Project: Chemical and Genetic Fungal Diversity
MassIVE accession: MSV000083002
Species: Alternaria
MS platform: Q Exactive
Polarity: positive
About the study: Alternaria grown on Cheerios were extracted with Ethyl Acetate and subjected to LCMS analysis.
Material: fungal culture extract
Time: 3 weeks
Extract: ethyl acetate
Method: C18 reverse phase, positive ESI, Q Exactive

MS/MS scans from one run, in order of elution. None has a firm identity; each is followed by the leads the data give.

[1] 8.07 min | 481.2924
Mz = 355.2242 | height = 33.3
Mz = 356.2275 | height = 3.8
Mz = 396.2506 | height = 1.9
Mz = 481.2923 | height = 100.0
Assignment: Ion C28H42NaO5+, likely [M+Na]+ of C28H42O5; structure open. Class: Prenol lipids. Estimated probability 0.84.
Ranked candidates for C28H42O5 [M+Na]+: Chaxine B, CC(C)C(C)C=CC(C)C1CCC2C(=CC(=O)OC3(C)CCC(O)CC3=O)C(=O)CCC21C, p=30%; CC(C)C(C)C=CC(C)C1CCC2C(=CC(=O)OC3CCC(C)(O)C(=O)C3)C(=O)CCC21C, p=5%; something else, p=65%

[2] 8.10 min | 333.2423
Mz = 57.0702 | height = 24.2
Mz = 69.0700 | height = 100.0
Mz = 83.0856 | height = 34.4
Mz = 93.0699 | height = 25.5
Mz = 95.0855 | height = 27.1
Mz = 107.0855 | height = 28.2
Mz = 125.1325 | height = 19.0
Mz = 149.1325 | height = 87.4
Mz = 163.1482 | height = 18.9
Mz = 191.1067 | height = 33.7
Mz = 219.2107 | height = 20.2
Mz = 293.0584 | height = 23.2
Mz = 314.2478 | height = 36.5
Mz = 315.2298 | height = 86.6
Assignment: Ion C21H33O3+, likely [M+H]+ of C21H32O3; structure open. Estimated probability 0.84.
Ranked candidates for C21H32O3 [M+H]+: Demethylincisterol A3, CC(C)C(C)C=CC(C)C1CCC2C3=CC(=O)OC3(O)CCC21C, p=33%; Camphosterol A, CC(C=CC(C)C1CCC2C3=CC(=O)OC3CCC21C)C(C)CO, p=13%; Fusariumin C, CCC(C)C(C)C=CC(C)C1CCC2=C(C(=O)O)C(=O)CCC21C, p=5%; COC12CCC3(C)C(CCC3C(C)C=CCC(C)C)C1=CC(=O)O2, p=4%; something else, p=45%

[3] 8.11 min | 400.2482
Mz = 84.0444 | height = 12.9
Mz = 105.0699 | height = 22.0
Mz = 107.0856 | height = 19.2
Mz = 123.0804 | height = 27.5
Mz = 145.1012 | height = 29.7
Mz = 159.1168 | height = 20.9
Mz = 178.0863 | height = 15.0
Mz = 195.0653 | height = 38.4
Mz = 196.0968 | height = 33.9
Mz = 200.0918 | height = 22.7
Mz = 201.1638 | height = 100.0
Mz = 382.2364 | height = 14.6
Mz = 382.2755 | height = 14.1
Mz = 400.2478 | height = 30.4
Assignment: Main product ions: 201.1638 C15H21+, 196.0968 C10H14NO3+, 195.0653 C10H11O4+. Ion C24H34NO4+, likely [M+H]+ of C24H33NO4; structure open. Estimated probability 0.85.
Ranked candidates for C24H33NO4 [M+H]+: Altersetin, CC=CC=CC1C=CC2CC(C)CCC2C1(C)C(O)=C1C(=O)NC(C(C)O)C1=O, p=30%; CC=CC=CC1C=CC2CC(C)CCC2C1(C)C(O)=C1C(=O)C(CO)N(C)C1=O, p=19%; something else, p=51%

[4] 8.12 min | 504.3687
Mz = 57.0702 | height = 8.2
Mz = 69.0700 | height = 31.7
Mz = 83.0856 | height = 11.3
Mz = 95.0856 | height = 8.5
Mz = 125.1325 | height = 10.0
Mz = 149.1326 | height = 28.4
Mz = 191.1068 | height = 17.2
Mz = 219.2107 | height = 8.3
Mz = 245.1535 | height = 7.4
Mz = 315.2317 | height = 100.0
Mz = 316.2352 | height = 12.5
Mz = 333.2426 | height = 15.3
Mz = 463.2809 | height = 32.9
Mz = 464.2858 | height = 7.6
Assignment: Fragments: 333.2426 C21H33O3+, 315.2317 C21H31O2+, 191.1068 C12H15O2+, 149.1326 C11H17+, 83.0856 C6H11+, 69.0700 C5H9+. Ion C30H50NO5+, likely [M+NH4]+ of C30H46O5; structure open. Estimated probability 0.89.

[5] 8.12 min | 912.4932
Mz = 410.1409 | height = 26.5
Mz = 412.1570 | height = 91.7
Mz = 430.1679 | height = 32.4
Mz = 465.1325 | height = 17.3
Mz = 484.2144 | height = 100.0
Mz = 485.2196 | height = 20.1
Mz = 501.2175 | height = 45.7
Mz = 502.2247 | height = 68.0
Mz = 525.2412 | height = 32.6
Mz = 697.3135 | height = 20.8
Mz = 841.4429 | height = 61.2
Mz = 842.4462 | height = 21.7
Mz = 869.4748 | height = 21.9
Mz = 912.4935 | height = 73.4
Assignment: Unknown.

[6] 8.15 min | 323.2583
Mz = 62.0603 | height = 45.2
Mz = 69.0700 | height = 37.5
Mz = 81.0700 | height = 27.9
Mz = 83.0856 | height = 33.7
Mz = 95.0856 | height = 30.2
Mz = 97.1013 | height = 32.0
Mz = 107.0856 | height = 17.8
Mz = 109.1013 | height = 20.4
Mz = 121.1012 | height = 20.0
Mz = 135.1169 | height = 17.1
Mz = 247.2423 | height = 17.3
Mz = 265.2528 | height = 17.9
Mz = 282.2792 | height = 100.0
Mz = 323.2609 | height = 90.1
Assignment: Fragments with one fitting formula: 97.1013 C7H13+, 95.0856 C7H11+, 83.0856 C6H11+, 69.0700 C5H9+, 62.0603 C2H8NO+.

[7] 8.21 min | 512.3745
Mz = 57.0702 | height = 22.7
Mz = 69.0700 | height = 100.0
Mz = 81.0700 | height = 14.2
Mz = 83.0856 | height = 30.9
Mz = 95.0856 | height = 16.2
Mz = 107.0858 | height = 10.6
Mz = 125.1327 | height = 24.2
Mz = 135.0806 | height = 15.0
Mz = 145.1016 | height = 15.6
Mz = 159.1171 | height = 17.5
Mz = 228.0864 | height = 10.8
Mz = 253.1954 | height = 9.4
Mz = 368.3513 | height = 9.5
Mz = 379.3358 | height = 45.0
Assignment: Assigned ions: 379.3358 C28H43+, 69.0700 C5H9+. Tentative composition C32H50NO4+. Estimated probability 0.60.

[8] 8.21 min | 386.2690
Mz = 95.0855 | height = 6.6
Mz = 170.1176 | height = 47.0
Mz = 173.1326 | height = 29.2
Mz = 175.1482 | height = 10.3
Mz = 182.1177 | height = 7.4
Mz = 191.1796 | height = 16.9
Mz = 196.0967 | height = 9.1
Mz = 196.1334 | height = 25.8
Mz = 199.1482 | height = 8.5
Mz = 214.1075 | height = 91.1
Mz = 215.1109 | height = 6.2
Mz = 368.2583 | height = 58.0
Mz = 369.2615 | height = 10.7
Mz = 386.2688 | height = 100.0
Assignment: Losses from the precursor: H2O to 368.2583. Fragment formulas: 368.2583 C24H34NO2+, 170.1176 C9H16NO2+. Ion C24H36NO3+, likely [M+H]+ of C24H35NO3; structure open. Estimated probability 0.92.

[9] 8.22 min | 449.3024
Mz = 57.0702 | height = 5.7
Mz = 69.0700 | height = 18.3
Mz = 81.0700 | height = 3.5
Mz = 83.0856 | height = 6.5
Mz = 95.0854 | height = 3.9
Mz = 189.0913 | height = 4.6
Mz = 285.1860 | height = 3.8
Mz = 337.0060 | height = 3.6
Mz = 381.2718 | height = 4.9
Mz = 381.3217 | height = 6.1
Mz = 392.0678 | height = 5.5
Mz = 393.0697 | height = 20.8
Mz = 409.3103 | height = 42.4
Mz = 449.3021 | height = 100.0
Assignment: Tentative composition C28H42NaO3+. Estimated probability 0.59.

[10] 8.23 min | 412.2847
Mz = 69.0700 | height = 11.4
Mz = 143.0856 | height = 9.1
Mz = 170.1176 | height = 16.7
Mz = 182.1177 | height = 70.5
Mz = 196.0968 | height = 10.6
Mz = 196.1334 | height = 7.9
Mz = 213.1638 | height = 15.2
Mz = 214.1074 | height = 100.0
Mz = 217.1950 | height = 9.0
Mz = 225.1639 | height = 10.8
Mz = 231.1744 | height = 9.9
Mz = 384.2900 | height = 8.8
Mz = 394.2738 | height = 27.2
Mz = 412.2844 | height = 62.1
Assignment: Losses from the precursor: H2O to 394.2738. Main product ions: 394.2738 C26H36NO2+, 225.1639 C17H21+, 213.1638 C16H21+, 182.1177 C10H16NO2+, 170.1176 C9H16NO2+, 69.0700 C5H9+. Composition C26H38NO3+; not identified further. Class: Prenol lipids. Estimated probability 0.99.

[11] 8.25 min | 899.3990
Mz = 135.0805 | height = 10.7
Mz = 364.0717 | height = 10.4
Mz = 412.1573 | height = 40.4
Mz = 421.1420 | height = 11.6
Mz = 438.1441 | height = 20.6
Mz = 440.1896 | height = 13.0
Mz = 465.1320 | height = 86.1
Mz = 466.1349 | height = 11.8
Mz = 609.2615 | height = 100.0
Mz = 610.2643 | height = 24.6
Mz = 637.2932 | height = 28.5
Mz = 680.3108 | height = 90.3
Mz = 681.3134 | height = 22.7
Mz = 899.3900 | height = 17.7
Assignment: Fragments with one fitting formula: 135.0805 C9H11O+.

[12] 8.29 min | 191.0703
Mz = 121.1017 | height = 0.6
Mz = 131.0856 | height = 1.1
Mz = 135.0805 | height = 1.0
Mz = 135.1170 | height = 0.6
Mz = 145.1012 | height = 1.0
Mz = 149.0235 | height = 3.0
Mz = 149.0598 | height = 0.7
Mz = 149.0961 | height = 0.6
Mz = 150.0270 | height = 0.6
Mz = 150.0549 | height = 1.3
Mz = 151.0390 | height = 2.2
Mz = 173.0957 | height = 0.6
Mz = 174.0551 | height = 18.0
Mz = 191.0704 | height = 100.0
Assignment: Probably not a sample metabolite as such: calcium adduct ion, CaC5H15N2O3+. Estimated probability 0.74.

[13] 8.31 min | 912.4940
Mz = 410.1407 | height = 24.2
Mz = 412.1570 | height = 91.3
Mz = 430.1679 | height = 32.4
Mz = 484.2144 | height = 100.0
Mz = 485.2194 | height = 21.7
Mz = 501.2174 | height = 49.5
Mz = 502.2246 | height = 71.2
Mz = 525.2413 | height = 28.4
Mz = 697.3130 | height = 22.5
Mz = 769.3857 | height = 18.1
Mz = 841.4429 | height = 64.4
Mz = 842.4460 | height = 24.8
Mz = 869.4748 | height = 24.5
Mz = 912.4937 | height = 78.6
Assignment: No annotation.

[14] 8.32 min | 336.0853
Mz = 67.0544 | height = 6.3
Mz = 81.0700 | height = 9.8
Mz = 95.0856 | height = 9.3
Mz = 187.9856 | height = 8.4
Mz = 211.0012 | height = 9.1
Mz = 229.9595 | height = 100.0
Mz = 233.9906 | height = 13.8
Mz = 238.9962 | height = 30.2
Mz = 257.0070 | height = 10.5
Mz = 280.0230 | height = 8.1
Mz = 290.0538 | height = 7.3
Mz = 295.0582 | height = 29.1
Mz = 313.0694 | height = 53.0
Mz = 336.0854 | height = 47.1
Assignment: Fragments with one fitting formula: 95.0856 C7H11+, 81.0700 C6H9+, 67.0544 C5H7+.

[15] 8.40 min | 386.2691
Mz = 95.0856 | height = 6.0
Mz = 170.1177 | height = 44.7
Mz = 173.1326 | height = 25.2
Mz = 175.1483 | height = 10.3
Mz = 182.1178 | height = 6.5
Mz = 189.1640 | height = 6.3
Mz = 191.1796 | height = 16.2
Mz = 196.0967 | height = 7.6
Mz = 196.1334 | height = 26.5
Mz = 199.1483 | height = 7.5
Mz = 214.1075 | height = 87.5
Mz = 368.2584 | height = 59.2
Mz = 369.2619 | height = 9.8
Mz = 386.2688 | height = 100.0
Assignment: Losses from the precursor: H2O to 368.2584. Ion C24H36NO3+, likely [M+H]+ of C24H35NO3; structure open. Estimated probability 0.92.

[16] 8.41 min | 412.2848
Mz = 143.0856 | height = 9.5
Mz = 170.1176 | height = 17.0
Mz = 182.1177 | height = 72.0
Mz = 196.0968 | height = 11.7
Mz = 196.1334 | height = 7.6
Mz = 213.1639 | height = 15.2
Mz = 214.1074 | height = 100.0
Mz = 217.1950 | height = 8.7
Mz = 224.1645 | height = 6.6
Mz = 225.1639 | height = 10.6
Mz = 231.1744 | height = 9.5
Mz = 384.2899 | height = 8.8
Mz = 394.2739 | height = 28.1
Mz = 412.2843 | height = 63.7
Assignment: Losses from the precursor: H2O to 394.2739. Composition C26H38NO3+; not identified further. Class: Prenol lipids. Estimated probability 0.99.

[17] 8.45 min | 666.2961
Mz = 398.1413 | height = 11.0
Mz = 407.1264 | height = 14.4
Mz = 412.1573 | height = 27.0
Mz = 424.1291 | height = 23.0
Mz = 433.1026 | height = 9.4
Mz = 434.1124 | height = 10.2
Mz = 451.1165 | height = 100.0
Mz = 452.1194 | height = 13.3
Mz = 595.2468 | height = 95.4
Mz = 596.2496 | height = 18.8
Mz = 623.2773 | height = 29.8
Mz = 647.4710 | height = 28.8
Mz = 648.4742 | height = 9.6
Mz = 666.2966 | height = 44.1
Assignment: No annotation.

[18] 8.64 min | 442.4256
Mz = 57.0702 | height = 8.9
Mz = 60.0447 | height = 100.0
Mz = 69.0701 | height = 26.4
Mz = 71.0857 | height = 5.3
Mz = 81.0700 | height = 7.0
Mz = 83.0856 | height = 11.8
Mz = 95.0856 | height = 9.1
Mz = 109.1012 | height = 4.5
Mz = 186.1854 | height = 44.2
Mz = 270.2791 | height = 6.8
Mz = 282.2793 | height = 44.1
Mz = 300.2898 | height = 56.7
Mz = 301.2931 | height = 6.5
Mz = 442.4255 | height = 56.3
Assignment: A weak lead: Cer 27:0;O2, C27H55NO3, [M+H]+. Estimated probability 0.51.

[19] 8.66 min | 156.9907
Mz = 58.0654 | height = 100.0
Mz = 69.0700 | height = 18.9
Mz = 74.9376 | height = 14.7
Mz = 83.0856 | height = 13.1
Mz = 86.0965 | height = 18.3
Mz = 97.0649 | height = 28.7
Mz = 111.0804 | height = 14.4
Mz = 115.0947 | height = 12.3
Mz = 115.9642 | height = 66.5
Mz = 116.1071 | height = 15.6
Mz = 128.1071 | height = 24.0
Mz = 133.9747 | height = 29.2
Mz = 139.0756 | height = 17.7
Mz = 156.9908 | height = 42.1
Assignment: No annotation.

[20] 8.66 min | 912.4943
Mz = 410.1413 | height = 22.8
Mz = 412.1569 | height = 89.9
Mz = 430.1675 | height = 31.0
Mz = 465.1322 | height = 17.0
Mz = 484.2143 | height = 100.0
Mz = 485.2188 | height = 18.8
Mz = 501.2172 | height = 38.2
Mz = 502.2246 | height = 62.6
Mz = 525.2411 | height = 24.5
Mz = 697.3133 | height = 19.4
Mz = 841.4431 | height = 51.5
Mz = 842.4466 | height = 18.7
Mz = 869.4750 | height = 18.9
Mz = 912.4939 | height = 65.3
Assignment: Unassigned.

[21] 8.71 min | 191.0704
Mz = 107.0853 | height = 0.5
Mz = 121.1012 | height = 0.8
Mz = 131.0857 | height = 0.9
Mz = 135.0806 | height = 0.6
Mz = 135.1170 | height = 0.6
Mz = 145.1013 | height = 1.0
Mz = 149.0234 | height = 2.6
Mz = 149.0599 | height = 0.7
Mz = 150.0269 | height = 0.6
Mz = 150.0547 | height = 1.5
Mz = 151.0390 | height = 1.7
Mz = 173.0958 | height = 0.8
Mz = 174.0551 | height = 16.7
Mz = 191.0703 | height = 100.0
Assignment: Probably not a sample metabolite as such: calcium adduct ion, CaC5H15N2O3+. Estimated probability 0.74.

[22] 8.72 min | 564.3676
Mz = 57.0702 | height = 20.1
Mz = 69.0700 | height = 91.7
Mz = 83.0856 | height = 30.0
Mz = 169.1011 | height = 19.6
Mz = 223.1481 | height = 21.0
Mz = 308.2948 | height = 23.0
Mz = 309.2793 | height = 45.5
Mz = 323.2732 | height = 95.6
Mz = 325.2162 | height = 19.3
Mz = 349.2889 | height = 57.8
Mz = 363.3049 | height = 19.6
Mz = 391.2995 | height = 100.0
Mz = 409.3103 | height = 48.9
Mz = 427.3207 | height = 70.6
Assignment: Fragments with one fitting formula: 169.1011 C13H13+, 83.0856 C6H11+, 69.0700 C5H9+, 57.0702 C4H9+. Candidate ion formulas, none certain: C35H50NO5+ (score 0.43, explains 96%).

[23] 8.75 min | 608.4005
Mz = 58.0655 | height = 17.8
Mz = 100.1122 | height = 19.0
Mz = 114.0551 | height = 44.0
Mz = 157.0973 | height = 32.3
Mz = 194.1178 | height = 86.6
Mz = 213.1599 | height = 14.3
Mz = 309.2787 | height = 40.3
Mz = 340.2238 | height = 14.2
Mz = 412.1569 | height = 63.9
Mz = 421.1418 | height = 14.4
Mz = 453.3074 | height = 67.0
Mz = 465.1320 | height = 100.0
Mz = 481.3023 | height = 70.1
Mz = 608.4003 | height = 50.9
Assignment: Ion C31H54N5O7+, likely [M+H]+ of C31H53N5O7; structure open. Class: Peptidomimetics. Estimated probability 1.00.
Ranked candidates for C31H53N5O7 [M+H]+: CCC(C)C1NC(=O)C2CCCN2C(=O)C(C(C)CC)OC(=O)CCNC(=O)C(C)N(C)C(=O)C(C(C)CC)N(C)C1=O, p=10%; CCC(C)C1N=C(O)C2CCCN2C(=O)C(CC(C)C)OC(=O)CCN=C(O)C(C)N(C)C(=O)C(C(C)CC)N(C)C1=O, p=5%; something else, p=85%

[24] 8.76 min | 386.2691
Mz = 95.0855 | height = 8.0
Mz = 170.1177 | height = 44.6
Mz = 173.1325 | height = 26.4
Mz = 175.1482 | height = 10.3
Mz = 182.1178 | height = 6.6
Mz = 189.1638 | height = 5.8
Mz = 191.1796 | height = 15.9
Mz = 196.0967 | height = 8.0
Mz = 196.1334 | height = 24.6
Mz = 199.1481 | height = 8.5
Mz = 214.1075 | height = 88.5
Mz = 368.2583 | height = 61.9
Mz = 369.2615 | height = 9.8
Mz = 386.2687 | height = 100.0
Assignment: Losses from the precursor: H2O to 368.2583. Ion C24H36NO3+, likely [M+H]+ of C24H35NO3; structure open. Estimated probability 0.92.

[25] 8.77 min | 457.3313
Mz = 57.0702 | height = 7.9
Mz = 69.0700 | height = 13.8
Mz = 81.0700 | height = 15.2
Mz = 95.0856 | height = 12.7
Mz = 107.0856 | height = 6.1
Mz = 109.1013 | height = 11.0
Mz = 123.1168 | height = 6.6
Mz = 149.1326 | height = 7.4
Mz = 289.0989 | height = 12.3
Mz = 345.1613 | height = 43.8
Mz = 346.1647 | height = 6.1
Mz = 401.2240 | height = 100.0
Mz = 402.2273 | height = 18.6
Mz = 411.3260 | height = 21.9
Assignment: Losses from the precursor: CH2O2 to 411.3260. Tentative composition C29H45O4+. Some main peaks are unassigned, so the spectrum may be mixed.

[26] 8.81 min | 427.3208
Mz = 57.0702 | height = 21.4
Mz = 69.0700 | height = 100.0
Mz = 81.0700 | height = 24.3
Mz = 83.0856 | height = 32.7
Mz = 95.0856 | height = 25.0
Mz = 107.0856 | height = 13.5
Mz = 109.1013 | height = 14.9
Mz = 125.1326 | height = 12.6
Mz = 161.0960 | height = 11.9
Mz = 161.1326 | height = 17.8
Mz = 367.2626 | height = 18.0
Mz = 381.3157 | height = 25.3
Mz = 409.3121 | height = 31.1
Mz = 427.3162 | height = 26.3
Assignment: Losses from the precursor: CH2O2 to 381.3157. Assigned ions: 83.0856 C6H11+, 69.0700 C5H9+. Ion C28H43O3+, likely [M+H]+ of C28H42O3; structure open. Class: Steroids and steroid derivatives. Estimated probability 0.80.
Ranked candidates for C28H42O3 [M+H]+: 5,8-Epidioxyergosta-6,9(11),22-trien-3-ol, CC(C)C(C)C=CC(C)C1CCC2C34C=CC5(CC(O)CCC5(C)C3=CCC12C)OO4, p=7%; CC(C)C(C)C=CC(C)C1CCC2C3C(=O)C4OC45CC(O)CCC5(C)C3=CCC12C, p=6%; something else, p=87%

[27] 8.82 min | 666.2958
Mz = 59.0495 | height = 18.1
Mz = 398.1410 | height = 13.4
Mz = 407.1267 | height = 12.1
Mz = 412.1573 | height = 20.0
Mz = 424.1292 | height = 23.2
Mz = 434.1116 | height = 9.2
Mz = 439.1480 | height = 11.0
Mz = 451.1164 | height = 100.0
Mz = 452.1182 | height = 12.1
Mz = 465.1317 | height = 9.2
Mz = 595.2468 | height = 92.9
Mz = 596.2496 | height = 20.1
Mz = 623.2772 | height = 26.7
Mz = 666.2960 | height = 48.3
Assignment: Fragments with one fitting formula: 59.0495 C3H7O+.

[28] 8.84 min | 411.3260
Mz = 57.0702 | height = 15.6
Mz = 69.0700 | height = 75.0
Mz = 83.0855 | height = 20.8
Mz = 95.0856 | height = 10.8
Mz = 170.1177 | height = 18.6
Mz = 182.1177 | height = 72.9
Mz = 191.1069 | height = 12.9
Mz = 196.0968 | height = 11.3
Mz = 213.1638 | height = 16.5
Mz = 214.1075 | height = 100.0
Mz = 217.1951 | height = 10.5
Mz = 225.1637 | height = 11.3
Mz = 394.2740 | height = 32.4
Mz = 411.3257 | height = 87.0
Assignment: Composition C28H43O2+; not identified further. A better scan would help confirm this.

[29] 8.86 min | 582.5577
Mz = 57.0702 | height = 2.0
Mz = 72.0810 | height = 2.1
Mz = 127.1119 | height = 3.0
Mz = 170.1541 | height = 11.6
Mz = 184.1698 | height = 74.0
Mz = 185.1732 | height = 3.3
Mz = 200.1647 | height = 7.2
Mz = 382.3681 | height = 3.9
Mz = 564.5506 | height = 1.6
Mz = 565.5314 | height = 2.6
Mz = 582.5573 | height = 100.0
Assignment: Tentative composition C35H72N3O3+. A better scan would help confirm this. Estimated probability 0.71.
